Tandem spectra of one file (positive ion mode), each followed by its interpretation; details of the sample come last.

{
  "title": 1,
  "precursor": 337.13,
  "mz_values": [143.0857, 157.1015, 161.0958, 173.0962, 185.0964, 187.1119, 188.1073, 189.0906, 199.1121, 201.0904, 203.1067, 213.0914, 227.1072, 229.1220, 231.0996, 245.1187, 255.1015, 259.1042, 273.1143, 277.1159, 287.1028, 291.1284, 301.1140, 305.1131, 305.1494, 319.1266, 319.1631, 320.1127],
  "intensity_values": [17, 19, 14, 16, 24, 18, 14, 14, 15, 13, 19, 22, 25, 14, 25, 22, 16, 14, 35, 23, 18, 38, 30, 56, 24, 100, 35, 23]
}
By mass alone: 143.0857 C11H11+. RT 210 s.

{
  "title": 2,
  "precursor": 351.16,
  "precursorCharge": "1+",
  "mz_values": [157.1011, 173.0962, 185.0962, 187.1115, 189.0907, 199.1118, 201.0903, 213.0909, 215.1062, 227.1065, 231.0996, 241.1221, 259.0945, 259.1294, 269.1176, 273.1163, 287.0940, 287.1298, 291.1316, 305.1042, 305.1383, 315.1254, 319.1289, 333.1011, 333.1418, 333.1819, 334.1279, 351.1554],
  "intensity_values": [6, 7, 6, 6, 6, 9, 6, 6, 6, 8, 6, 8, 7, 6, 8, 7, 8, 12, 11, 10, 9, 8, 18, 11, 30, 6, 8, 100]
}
Probably not a sample metabolite as such: calcium adduct ion, CaC16H27N2O4+. RT 208 s.

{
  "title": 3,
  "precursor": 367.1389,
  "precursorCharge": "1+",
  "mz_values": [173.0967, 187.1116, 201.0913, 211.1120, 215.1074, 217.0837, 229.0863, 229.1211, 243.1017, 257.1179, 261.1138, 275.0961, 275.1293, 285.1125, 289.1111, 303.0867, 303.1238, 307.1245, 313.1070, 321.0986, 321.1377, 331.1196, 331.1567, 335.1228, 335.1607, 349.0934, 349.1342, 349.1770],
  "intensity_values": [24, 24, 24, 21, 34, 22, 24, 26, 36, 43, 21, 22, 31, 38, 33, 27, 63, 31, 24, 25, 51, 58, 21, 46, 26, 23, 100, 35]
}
Not annotated. RT 221 s.

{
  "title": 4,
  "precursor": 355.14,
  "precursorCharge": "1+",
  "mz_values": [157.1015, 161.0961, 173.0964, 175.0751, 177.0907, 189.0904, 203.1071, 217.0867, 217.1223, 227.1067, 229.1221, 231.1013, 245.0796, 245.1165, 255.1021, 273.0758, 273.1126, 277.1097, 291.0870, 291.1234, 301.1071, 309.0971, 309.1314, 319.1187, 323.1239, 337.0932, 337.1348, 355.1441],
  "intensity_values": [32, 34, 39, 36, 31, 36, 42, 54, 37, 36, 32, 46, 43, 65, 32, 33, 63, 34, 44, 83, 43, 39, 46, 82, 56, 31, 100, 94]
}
Unassigned. RT 214 s.

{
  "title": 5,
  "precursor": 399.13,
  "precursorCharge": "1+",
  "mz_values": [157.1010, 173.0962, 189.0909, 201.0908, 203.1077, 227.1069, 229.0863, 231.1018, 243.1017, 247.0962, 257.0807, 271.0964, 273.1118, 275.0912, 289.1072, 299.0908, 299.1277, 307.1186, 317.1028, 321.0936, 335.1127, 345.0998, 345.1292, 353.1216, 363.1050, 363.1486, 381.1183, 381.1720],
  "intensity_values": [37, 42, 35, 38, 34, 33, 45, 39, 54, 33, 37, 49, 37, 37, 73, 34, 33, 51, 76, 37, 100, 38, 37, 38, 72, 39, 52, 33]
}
Probably not a sample metabolite as such: calcium adduct ion, CaC15H28O8Na+. RT 219 s.

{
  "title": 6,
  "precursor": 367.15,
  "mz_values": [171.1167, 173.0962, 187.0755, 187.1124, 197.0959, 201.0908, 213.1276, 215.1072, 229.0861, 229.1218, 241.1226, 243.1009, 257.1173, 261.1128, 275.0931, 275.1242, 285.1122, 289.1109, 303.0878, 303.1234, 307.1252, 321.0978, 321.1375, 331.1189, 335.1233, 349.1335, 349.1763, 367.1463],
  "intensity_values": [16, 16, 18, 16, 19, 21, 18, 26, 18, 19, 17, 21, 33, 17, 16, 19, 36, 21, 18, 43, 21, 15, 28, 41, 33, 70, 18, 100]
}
By mass alone: 171.1167 C13H15+. RT 218 s.

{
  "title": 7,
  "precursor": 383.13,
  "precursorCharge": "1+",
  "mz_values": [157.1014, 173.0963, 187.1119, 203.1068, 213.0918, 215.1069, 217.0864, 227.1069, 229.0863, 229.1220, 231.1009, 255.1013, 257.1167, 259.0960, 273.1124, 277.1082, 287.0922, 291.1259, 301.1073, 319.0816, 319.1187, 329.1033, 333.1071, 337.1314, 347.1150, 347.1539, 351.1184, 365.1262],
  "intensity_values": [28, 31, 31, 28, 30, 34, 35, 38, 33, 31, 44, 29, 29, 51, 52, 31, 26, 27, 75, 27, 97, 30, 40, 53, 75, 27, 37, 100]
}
Probably not a sample metabolite as such: calcium adduct ion, CaC18H28O4Cl+. RT 210 s.

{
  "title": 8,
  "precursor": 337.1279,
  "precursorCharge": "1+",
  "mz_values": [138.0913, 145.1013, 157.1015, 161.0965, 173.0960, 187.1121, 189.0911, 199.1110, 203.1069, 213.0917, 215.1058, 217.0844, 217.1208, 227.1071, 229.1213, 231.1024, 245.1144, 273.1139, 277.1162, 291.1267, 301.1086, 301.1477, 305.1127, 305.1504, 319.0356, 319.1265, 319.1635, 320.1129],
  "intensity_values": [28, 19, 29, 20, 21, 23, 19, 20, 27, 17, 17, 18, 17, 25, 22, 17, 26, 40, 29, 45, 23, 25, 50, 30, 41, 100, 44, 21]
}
By mass alone: 145.1013 C11H13+. RT 220 s.

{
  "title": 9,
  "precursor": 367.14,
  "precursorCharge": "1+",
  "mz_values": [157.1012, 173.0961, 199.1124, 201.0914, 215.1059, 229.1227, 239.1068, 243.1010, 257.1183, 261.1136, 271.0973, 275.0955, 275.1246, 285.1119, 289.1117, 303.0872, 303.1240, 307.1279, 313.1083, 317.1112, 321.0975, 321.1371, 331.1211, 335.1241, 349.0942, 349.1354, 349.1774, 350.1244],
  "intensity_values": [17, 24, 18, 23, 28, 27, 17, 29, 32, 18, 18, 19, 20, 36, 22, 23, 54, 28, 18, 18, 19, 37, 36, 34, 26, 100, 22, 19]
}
Not annotated. RT 209 s.

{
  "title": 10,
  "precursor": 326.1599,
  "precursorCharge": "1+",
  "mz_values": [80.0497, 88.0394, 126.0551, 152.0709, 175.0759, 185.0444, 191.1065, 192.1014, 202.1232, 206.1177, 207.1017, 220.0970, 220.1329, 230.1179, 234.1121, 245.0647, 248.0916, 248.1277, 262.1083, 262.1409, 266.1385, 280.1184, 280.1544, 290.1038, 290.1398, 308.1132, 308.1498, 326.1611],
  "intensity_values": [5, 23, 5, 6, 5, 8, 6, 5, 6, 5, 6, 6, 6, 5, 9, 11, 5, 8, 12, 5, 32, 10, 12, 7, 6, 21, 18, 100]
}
By mass alone: 152.0709 C8H10NO2+, 88.0394 C3H6NO2+, 80.0497 C5H6N+. RT 212 s.

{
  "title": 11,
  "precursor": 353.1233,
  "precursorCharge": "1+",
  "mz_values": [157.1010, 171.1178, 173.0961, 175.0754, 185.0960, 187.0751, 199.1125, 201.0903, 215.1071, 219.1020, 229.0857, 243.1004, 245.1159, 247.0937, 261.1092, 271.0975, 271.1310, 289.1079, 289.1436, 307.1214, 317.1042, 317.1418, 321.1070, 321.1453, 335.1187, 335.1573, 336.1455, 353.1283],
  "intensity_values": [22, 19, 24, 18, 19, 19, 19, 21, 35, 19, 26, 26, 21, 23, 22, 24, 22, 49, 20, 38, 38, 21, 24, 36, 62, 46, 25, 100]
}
By mass alone: 171.1178 C13H15+. RT 216 s.

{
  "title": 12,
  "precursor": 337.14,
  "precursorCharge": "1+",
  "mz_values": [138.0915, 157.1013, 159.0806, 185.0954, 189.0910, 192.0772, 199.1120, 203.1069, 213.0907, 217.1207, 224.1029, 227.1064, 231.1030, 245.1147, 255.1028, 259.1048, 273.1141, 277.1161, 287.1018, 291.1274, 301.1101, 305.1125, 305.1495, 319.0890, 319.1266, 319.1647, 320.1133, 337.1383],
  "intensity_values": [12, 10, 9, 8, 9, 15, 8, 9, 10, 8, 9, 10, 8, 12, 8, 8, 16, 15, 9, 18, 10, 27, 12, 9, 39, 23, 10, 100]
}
Not annotated. RT 214 s.

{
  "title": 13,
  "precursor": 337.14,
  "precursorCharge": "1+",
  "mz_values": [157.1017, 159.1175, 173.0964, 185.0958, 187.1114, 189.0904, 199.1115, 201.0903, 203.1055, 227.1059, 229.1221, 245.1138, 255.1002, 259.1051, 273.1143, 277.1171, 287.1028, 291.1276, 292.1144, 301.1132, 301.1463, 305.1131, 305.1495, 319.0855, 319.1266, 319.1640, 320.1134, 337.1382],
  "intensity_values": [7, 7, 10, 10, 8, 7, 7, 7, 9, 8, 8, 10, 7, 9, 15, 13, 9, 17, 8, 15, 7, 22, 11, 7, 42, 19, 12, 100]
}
By mass alone: 159.1175 C12H15+. RT 207 s.

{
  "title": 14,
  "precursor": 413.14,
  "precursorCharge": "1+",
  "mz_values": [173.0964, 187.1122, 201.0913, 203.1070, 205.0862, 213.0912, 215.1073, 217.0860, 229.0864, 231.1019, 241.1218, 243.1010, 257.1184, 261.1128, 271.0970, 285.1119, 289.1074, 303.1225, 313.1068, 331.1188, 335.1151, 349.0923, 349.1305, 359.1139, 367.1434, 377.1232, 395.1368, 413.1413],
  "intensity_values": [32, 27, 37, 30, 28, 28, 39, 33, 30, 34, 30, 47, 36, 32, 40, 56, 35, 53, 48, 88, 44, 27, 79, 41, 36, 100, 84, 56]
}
Probably not a sample metabolite as such: calcium adduct ion, CaC14H31NO8S+. RT 220 s.

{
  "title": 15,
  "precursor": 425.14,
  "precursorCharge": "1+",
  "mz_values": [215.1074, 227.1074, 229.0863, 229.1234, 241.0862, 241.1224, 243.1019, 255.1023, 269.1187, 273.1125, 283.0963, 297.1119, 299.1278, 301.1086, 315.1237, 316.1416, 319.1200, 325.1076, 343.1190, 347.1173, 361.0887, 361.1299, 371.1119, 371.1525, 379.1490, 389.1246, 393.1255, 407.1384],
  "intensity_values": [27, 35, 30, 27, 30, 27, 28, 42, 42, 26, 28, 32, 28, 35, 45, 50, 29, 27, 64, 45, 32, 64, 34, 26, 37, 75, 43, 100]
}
Likely metal adduct ion. RT 211 s.

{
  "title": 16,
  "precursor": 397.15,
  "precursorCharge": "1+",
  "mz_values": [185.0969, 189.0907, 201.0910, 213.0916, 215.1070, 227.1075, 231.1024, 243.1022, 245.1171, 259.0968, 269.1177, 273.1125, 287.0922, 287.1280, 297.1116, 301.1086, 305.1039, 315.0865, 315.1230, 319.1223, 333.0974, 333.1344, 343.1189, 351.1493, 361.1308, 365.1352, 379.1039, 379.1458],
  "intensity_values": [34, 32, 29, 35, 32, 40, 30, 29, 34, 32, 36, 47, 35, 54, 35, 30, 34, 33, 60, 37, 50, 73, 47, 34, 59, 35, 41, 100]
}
No confident match or formula. RT 221 s.

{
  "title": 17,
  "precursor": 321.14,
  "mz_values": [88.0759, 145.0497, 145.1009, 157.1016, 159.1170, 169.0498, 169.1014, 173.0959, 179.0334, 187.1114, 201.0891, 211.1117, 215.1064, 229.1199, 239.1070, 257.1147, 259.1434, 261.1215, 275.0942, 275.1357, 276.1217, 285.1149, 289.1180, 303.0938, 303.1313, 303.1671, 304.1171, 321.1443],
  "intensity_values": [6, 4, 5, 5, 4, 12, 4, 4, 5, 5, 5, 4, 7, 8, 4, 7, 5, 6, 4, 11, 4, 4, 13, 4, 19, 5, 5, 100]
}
By mass alone: 169.1014 C13H13+, 88.0759 C4H10NO+. RT 217 s.

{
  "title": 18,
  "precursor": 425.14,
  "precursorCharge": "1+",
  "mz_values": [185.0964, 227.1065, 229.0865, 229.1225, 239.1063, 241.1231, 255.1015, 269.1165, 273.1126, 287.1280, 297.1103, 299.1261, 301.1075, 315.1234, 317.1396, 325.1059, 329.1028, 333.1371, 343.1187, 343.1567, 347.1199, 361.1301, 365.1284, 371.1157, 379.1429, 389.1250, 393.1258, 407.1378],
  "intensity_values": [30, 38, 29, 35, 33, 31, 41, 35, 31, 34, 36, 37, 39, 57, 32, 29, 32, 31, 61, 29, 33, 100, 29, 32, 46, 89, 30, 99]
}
Probably not a sample metabolite as such: calcium adduct ion, CaC15H31NO8S+. RT 217 s.

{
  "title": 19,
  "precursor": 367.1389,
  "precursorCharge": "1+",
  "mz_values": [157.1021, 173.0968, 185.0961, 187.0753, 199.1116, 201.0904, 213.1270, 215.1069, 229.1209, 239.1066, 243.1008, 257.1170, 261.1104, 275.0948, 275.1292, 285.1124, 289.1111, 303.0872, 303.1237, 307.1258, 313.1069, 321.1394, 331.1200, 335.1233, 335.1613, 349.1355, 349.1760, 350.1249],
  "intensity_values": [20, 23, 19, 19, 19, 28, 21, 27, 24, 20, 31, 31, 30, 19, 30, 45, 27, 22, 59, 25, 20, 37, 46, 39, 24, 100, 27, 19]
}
No annotation. RT 215 s.

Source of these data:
Source given for the study: environmental samples
Mass spectrometer: Q Exactive
Study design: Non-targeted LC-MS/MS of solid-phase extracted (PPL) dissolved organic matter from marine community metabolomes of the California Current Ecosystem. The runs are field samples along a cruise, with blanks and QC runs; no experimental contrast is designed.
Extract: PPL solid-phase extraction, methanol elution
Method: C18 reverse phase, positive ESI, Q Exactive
Material: seawater dissolved organic matter
Study: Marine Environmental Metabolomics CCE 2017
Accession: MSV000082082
